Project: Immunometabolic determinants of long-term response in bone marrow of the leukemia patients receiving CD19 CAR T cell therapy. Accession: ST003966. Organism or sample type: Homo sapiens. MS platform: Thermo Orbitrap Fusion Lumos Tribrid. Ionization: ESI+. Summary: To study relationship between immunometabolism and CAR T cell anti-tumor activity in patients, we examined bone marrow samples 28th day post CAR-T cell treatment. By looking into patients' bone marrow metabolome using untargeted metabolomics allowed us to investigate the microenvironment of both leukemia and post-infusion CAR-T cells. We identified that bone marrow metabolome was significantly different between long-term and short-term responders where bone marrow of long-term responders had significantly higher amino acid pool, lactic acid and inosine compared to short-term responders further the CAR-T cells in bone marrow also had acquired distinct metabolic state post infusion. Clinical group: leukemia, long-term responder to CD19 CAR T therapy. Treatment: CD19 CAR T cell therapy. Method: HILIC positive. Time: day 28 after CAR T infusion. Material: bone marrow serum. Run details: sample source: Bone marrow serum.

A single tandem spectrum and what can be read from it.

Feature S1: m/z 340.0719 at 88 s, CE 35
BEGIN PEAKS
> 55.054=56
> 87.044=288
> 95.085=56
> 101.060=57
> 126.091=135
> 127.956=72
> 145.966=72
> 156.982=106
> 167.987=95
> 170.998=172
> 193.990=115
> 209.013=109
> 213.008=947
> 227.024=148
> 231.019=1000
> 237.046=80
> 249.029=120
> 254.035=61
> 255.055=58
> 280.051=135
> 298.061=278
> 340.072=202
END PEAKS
Neutral losses: C2H2O to 298.061, C2H4O2 to 280.051. Fragments with one fitting formula: 126.091 C7H12NO+, 101.060 C5H9O2+, 95.085 C7H11+, 87.044 C4H7O2+, 55.054 C4H7+.
